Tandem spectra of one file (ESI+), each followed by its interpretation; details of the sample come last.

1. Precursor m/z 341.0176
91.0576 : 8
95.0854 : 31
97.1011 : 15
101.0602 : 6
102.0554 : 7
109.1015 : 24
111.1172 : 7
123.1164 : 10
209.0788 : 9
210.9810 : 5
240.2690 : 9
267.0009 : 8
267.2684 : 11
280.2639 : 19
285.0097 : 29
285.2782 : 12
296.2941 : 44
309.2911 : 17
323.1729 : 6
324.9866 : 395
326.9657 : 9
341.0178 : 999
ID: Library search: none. Formula: undetermined. Fragments with one fitting formula: 109.1015 C8H13+, 95.0854 C7H11+. It comes off at 26.4 min.

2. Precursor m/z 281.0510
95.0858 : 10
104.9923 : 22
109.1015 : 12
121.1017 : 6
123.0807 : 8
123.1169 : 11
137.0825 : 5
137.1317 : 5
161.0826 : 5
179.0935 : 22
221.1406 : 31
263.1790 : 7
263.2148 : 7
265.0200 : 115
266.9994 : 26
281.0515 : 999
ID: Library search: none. Formula: undetermined. It comes off at 27.0 min.

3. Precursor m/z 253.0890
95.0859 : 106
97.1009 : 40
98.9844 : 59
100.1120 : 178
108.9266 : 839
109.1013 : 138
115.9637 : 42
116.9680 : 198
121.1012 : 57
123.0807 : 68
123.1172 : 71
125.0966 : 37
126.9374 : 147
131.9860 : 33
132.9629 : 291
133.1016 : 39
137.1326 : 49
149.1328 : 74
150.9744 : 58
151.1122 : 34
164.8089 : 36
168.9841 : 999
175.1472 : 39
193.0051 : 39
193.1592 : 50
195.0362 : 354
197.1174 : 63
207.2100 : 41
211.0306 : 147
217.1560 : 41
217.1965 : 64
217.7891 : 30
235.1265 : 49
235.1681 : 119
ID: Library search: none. Formula: undetermined. Fragments with one fitting formula: 149.1328 C11H17+, 123.1172 C9H15+, 123.0807 C8H11O+, 121.1012 C9H13+, 109.1013 C8H13+, 95.0859 C7H11+. It comes off at 27.0 min.

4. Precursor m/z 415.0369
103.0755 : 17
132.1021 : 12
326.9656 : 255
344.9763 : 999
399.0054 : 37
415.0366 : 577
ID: Likely inorganic or metal-containing ion. Confidence 0.80. It comes off at 27.4 min.

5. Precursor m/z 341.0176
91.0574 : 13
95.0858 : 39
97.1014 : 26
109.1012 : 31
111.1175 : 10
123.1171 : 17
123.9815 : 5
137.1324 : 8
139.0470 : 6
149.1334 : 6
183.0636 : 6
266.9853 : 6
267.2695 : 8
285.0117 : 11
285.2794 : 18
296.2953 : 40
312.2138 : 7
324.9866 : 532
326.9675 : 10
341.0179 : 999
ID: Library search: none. Formula: undetermined. Fragments with one fitting formula: 109.1012 C8H13+, 95.0858 C7H11+. It comes off at 27.5 min.

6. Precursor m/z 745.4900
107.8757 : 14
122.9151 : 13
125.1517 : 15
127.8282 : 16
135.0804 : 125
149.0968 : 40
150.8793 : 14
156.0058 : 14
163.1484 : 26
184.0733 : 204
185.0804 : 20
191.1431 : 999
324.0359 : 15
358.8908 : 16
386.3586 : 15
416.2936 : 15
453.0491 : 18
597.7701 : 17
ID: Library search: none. Tentative formulas, best first: C43H69O10+, score 0.13. It comes off at 27.8 min.

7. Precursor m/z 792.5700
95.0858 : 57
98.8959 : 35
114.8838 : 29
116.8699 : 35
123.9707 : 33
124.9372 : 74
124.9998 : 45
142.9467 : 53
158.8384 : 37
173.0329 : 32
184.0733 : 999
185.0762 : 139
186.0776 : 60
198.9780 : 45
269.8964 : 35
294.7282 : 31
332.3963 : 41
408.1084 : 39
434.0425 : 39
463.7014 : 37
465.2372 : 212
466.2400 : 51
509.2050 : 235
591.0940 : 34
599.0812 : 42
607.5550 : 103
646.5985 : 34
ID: Likely formula C42H82NO10P ([M+H]+, ion C42H83NO10P+). Class: Glycerophospholipids. This scan alone may not settle the call. Confidence 0.74. It comes off at 28.0 min.
Fragment ions: 95.0858 = C7H11+ | 124.9998 = C2H6O4P+ | 184.0733 = C5H15NO4P+

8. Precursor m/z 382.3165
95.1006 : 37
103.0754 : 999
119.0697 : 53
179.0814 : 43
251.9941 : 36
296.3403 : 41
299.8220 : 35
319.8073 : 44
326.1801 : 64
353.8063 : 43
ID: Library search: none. Formula: undetermined. Fragments with one fitting formula: 119.0697 C5H11O3+, 103.0754 C5H11O2+. It comes off at 28.3 min.

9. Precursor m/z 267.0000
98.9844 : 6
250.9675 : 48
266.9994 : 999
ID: Likely inorganic or metal-containing ion. This scan alone may not settle the call. Confidence 0.76. It comes off at 28.5 min.

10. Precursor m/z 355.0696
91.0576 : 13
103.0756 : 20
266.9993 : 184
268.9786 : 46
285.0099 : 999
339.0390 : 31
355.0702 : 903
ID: Likely siloxane background ion. Confidence 0.95. It comes off at 28.5 min.

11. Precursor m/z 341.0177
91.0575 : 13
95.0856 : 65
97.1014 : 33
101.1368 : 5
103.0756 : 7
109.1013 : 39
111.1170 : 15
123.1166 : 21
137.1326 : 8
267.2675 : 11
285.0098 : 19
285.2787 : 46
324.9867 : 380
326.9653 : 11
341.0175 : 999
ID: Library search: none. Tentative formulas, best first: C10H15O9P2+, score 0.41. Fragments with one fitting formula: 123.1166 C9H15+, 109.1013 C8H13+, 97.1014 C7H13+, 95.0856 C7H11+. It comes off at 28.5 min.

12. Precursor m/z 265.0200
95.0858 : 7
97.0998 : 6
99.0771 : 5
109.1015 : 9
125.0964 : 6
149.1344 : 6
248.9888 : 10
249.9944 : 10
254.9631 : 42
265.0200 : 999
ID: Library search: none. Formula: undetermined. It comes off at 28.7 min.

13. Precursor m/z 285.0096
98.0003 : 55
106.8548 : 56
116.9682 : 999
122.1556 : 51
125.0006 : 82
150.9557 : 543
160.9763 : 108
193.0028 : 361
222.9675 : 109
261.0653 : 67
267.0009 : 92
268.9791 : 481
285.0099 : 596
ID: Likely inorganic or metal-containing ion. Confidence 0.80. It comes off at 28.9 min.

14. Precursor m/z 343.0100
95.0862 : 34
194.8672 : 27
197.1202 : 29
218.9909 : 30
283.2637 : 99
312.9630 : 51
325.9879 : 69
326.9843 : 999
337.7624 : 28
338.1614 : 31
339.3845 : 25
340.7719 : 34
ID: Likely inorganic or metal-containing ion. Confidence 0.80. It comes off at 29.0 min.

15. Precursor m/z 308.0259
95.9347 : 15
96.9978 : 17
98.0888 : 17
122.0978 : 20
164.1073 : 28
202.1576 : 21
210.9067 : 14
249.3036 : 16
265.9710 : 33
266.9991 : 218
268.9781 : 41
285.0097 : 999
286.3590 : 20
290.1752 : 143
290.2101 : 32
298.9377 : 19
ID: Likely siloxane background ion. Confidence 0.95. It comes off at 29.1 min.

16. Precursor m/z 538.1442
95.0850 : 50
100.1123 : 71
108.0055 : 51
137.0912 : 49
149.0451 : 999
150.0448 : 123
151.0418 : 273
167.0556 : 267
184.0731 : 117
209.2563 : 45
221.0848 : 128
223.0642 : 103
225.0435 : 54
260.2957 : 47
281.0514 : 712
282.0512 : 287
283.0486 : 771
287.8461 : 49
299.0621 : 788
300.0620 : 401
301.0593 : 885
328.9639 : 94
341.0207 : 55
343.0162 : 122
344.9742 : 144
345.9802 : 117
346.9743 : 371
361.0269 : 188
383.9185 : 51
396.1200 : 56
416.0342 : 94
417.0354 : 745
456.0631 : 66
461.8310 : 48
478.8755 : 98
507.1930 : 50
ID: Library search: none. Formula: undetermined. Fragments with one fitting formula: 100.1123 C6H14N+, 95.0850 C7H11+. It comes off at 29.3 min.

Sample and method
Species: Mus musculus
MS platform: LTQ Orbitrap Velos
Time: 4 days
Treatment: mock infection (PBS)
Method: lipidomics LC-MS/MS positive mode, LTQ Orbitrap Velos
Material: lung
Project: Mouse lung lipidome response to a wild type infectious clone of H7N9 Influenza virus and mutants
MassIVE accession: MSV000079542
